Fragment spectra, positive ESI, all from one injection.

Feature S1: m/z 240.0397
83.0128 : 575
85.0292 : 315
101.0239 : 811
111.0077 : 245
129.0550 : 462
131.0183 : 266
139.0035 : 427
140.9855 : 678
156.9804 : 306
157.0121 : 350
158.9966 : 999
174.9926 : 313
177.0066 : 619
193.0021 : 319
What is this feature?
Probably not a sample metabolite as such: calcium adduct ion, CaC5H14NO7+. Estimated probability 0.64. Retention 84 s.

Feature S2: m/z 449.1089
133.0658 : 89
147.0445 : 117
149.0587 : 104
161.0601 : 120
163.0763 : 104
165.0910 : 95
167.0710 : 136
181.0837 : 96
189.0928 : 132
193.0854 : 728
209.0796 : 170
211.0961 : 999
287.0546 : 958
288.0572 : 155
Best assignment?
Tentative composition C21H21O11+. Estimated probability 0.84. Retention 223 s.
Peak assignments: m/z 133.0658 C9H9O+; m/z 147.0445 C9H7O2+; m/z 161.0601 C10H9O2+; m/z 163.0763 C10H11O2+; m/z 165.0910 C10H13O2+; m/z 167.0710 C9H11O3+; m/z 193.0854 C11H13O3+; m/z 211.0961 C11H15O4+; m/z 287.0546 C15H11O6+

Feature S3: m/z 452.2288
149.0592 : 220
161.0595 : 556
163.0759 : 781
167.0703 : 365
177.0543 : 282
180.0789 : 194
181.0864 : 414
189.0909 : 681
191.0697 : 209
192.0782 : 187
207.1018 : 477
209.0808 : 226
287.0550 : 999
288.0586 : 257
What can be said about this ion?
Composition C23H34NO8+; not identified further. Estimated probability 0.97. Retention 210 s.
Peak assignments: m/z 149.0592 C9H9O2+; m/z 161.0595 C10H9O2+; m/z 163.0759 C10H11O2+; m/z 167.0703 C9H11O3+; m/z 177.0543 C10H9O3+; m/z 180.0789 C10H12O3+•; m/z 181.0864 C10H13O3+; m/z 189.0909 C12H13O2+; m/z 191.0697 C11H11O3+; m/z 192.0782 C11H12O3+•; m/z 207.1018 C12H15O3+; m/z 209.0808 C11H13O4+

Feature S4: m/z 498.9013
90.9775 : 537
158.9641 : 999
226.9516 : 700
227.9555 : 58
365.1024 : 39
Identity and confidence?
Probably not a sample metabolite as such: salt cluster ion, C7H3O10F6Na6+. Estimated probability 0.96. Retention 731 s.

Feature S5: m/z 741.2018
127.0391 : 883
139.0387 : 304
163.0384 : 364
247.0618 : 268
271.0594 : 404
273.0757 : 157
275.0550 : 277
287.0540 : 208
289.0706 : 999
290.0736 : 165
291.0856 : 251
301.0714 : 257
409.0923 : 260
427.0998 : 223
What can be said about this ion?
Likely formula C36H36O17 ([M+H]+, ion C36H37O17+). Class: Flavonoids. Estimated probability 0.97. Retention 174 s.
Chance of each structure for C36H36O17 [M+H]+: 7-O-Glucopyranosylcatechin-(4alpha->8)-catechin, OCC1OC(Oc2cc(O)c3c(c2)OC(c2ccc(O)c(O)c2)C(O)C3c2c(O)cc(O)c3c2OC(c2ccc(O)c(O)c2)C(O)C3)C(O)C(O)C1O: 0.06; OCC1OC(OC2C(c3ccc(O)c(O)c3)Oc3cc(O)cc(O)c3C2c2c(O)cc(O)c3c2OC(c2ccc(O)c(O)c2)C(O)C3)C(O)C(O)C1O: 0.05; none of these: 0.89
Peak assignments: m/z 127.0391 C6H7O3+; m/z 139.0387 C7H7O3+; m/z 163.0384 C9H7O3+; m/z 273.0757 C15H13O5+; m/z 275.0550 C14H11O6+; m/z 289.0706 C15H13O6+; m/z 301.0714 C16H13O6+; m/z 409.0923 C22H17O8+

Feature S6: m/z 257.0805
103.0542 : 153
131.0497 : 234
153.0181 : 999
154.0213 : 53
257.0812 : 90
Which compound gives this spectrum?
Likely formula C15H12O4 ([M+H]+, ion C15H13O4+). Estimated probability 0.98. Retention 266 s.
Chance of each structure for C15H12O4 [M+H]+: O=C1CC(=C2C=CCC=C2)Oc2cc(O)cc(O)c21 (in silico): 0.12; O=C1C=C(O)CC(=O)C1=C(O)C=Cc1ccccc1 (in silico): 0.08; none of these: 0.80
Peak assignments: m/z 103.0542 C8H7+; m/z 131.0497 C9H7O+; m/z 153.0181 C7H5O4+; m/z 257.0812 C15H13O4+ precursor

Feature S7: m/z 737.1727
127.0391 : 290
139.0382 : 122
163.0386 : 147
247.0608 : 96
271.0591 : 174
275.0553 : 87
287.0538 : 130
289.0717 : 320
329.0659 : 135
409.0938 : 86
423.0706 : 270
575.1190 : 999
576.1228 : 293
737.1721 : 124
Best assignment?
Tentative composition C36H33O17+. Estimated probability 0.54. Retention 178 s.
Chance of each structure for C36H33O17 [M]+: OCC1OC(Oc2cc3c(O)cc(O)c(C4c5c(O)cc(O)cc5OC(c5ccc(O)c(O)c5)C4O)c3[o+]c2-c2ccc(O)c(O)c2)C(O)C(O)C1O: 0.30; none of these: 0.70
Peak assignments: m/z 127.0391 C6H7O3+; m/z 139.0382 C7H7O3+; m/z 163.0386 C9H7O3+; m/z 247.0608 C13H11O5+; m/z 275.0553 C14H11O6+; m/z 289.0717 C15H13O6+; m/z 329.0659 C17H13O7+; m/z 423.0706 C22H15O9+; m/z 575.1190 C30H23O12+; m/z 737.1721 C36H33O17+ precursor

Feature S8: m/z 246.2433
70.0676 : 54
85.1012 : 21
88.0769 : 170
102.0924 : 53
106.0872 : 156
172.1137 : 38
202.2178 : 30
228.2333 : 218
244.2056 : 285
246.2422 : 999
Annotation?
Composition C14H32NO2+; not identified further. This scan alone may not settle the call. Retention 292 s.

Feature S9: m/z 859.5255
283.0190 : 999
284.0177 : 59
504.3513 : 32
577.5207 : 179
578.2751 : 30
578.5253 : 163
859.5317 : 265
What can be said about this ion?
Tentatively the lipid PI 34:2 (C43H79O13P, [M+Na]+). What was isolated is the M+2 isotope of that ion. Estimated probability 0.58. Retention 489 s.

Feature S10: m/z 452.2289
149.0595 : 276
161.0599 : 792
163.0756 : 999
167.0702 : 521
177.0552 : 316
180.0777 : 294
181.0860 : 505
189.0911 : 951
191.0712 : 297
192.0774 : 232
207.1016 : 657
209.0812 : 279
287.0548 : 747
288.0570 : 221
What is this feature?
Likely formula C23H30O8 ([M+NH4]+, ion C23H34NO8+). Estimated probability 0.70. Retention 209 s.
Peak assignments: m/z 149.0595 C9H9O2+; m/z 161.0599 C10H9O2+; m/z 163.0756 C10H11O2+; m/z 167.0702 C9H11O3+; m/z 177.0552 C10H9O3+; m/z 180.0777 C10H12O3+•; m/z 181.0860 C10H13O3+; m/z 189.0911 C12H13O2+; m/z 191.0712 C11H11O3+; m/z 192.0774 C11H12O3+•; m/z 207.1016 C12H15O3+; m/z 209.0812 C11H13O4+

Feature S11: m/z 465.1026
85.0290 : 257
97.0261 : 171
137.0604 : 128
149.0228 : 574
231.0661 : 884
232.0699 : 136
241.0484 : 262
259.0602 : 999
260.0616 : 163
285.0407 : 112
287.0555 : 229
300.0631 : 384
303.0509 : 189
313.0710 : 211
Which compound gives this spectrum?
Tentative composition C21H21O12+. Estimated probability 0.82. Retention 221 s.
Peak assignments: m/z 85.0290 C4H5O2+; m/z 137.0604 C8H9O2+; m/z 149.0228 C8H5O3+; m/z 231.0661 C13H11O4+; m/z 259.0602 C14H11O5+; m/z 285.0407 C15H9O6+; m/z 287.0555 C15H11O6+; m/z 300.0631 C16H12O6+•; m/z 303.0509 C15H11O7+; m/z 313.0710 C17H13O6+

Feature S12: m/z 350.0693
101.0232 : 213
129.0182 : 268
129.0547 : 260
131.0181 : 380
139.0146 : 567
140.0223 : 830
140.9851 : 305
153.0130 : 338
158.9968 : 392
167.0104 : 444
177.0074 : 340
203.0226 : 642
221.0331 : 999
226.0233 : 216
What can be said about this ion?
Small ions: 129.0547 C6H9O3+, 129.0182 C5H5O4+, 101.0232 C4H5O3+. Retention 85 s.

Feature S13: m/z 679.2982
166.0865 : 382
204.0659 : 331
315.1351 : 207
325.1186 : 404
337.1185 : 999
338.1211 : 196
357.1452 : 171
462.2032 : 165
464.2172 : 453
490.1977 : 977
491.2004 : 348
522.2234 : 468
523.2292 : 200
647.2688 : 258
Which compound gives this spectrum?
[M+H]+ of C35H42N4O10; best candidate, uncertain: Hv-NCC-1, COC(=O)C1C(=O)c2c([nH]c(Cc3[nH]c(C=O)c(C)c3CCO)c2C)C1c1[nH]c(CC2NC(=O)C(C(O)CO)=C2C)c(C)c1CCC(=O)O. Class: Tetrapyrroles and derivatives. Estimated probability 0.69. Retention 253 s.
Chance of each structure for C35H42N4O10 [M+H]+: Hv-NCC-1, COC(=O)C1C(=O)c2c([nH]c(Cc3[nH]c(C=O)c(C)c3CCO)c2C)C1c1[nH]c(CC2NC(=O)C(C(O)CO)=C2C)c(C)c1CCC(=O)O: 0.69; none of these: 0.31
Peak assignments: m/z 166.0865 C9H12NO2+; m/z 204.0659 C11H10NO3+; m/z 315.1351 C17H19N2O4+; m/z 325.1186 C18H17N2O4+; m/z 337.1185 C19H17N2O4+; m/z 357.1452 C19H21N2O5+; m/z 462.2032 C26H28N3O5+; m/z 464.2172 C23H32N2O8+•; m/z 490.1977 C27H28N3O6+; m/z 522.2234 C28H32N3O7+

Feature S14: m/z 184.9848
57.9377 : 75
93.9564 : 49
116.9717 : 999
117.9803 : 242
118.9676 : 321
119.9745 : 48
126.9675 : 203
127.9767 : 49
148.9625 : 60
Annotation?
Reads as inorganic or metal-containing ion. Estimated probability 0.80. Retention 643 s.

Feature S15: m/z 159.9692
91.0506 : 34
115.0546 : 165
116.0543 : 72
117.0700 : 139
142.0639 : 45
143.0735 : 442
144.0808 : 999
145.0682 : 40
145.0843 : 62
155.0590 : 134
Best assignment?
No annotation. Retention 118 s.

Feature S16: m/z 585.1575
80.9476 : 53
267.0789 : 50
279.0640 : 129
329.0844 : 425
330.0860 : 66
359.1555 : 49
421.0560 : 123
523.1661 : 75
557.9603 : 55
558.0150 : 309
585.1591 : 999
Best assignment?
Tentative composition C27H30NaO13+. This scan alone may not settle the call. Retention 276 s.

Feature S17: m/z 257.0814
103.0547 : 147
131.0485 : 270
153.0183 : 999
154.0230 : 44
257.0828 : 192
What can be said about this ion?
Likely formula C15H12O4 ([M+H]+, ion C15H13O4+). Estimated probability 0.98. Retention 333 s.
Chance of each structure for C15H12O4 [M+H]+: O=C1CC(=C2C=CCC=C2)Oc2cc(O)cc(O)c21 (in silico): 0.12; O=C1C=C(O)CC(=O)C1=C(O)C=Cc1ccccc1 (in silico): 0.08; none of these: 0.80
Peak assignments: m/z 103.0547 C8H7+; m/z 131.0485 C9H7O+; m/z 153.0183 C7H5O4+; m/z 257.0828 C15H13O4+ precursor

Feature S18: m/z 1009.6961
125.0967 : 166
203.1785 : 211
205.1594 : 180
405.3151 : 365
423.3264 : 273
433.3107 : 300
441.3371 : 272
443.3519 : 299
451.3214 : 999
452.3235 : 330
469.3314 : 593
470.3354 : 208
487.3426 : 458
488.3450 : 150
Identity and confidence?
Small ions: 125.0967 C8H13O+. Retention 321 s.

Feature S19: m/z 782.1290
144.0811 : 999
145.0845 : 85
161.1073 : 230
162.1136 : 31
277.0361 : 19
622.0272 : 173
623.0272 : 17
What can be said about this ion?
Small ions: 161.1073 C10H13N2+, 144.0811 C10H10N+. Retention 117 s.

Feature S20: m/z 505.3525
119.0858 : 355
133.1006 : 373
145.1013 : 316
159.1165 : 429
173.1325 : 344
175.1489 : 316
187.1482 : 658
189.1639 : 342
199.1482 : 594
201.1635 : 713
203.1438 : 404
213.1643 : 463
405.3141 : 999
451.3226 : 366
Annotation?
Likely formula C30H48O6 ([M+H]+, ion C30H49O6+). Class: Prenol lipids. Estimated probability 0.99. Retention 321 s.
Peak assignments: m/z 119.0858 C9H11+; m/z 133.1006 C10H13+; m/z 145.1013 C11H13+; m/z 159.1165 C12H15+; m/z 173.1325 C13H17+; m/z 175.1489 C13H19+; m/z 187.1482 C14H19+; m/z 189.1639 C14H21+; m/z 199.1482 C15H19+; m/z 201.1635 C15H21+; m/z 203.1438 C14H19O+; m/z 213.1643 C16H21+; m/z 451.3226 C30H43O3+ loss of 3 H2O

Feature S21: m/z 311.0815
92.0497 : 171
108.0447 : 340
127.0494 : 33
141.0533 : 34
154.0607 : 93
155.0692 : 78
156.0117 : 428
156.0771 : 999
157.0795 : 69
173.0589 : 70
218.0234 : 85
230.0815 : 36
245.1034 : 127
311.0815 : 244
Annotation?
[M+H]+ of C12H14N4O4S, probably Sulfadimethoxine, COc1cc(NS(=O)(=O)c2ccc(N)cc2)nc(OC)n1. Estimated probability 0.79. Retention 257 s.
Chance of each structure for C12H14N4O4S [M+H]+: Sulfadimethoxine, COc1cc(NS(=O)(=O)c2ccc(N)cc2)nc(OC)n1: 0.79; sulphamoprine, COc1cc(OC)nc(NS(=O)(=O)c2ccc(N)cc2)n1: 0.09; Sulfadoxine, COc1ncnc(NS(=O)(=O)c2ccc(N)cc2)c1OC: 0.05; none of these: 0.07
Peak assignments: m/z 92.0497 C6H6N+ from *c1ccc(N)cc1; m/z 108.0447 C6H6NO+; m/z 154.0607 C6H8N3O2+ from *Nc1cc(OC)nc(OC)n1; m/z 156.0117 C6H6NO2S+ from *S(=O)(=O)c1ccc(N)cc1; m/z 156.0771 C6H10N3O2+ from *Nc1cc(OC)nc(OC)n1; m/z 218.0234 C6H8N3O4S+ from *S(=O)(=O)Nc1cc(OC)nc(OC)n1; m/z 245.1034 C12H13N4O2+ loss of H2O2S; m/z 311.0815 C12H15N4O4S+ precursor

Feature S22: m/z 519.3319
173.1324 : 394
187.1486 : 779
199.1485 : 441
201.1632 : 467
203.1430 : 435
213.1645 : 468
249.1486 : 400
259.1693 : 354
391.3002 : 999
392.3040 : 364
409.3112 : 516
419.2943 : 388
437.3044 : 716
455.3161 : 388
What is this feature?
Tentatively CC1(C)CCC2(C(=O)O)CCC3(C)C(=CCC4C5(C)CC(O)C(O)C(C)(C(=O)O)C5CCC43C)C2C1O or a related isomer (C30H46O7, [M+H]+). Estimated probability 0.68. Retention 327 s.
Chance of each structure for C30H46O7 [M+H]+: CC1(C)CCC2(C(=O)O)CCC3(C)C(=CCC4C5(C)CC(O)C(O)C(C)(C(=O)O)C5CCC43C)C2C1O: 0.07; Corosin, CC1CCC2(C(=O)O)CCC3(C)C(=CCC4C5(C)CC(O)C(O)C(C)(C(=O)O)C5CCC43C)C2C1(C)O: 0.04; none of these: 0.89
Peak assignments: m/z 173.1324 C13H17+; m/z 187.1486 C14H19+; m/z 199.1485 C15H19+; m/z 201.1632 C15H21+; m/z 203.1430 C14H19O+; m/z 213.1645 C16H21+; m/z 249.1486 C15H21O3+; m/z 259.1693 C17H23O2+; m/z 391.3002 C28H39O+; m/z 409.3112 C28H41O2+; m/z 419.2943 C29H39O2+; m/z 437.3044 C29H41O3+ loss of CH6O4; m/z 455.3161 C29H43O4+ loss of CH2O2 + H2O

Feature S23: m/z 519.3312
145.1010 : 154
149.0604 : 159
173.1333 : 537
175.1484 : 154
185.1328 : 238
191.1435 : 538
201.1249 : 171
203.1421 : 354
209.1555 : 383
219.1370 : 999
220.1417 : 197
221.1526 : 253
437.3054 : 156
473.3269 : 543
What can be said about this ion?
Tentative composition C30H47O7+. This scan alone may not settle the call. Retention 266 s.

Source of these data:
Source given for the study: food metagenome
Instrument: maXis
Preparation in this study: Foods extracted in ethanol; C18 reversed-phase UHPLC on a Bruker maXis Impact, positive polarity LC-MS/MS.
Extract: ethanol
Dose: 25x dilution
Method: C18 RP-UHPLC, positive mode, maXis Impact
Material: food
Study: FOOD Project - Plate 1
Repository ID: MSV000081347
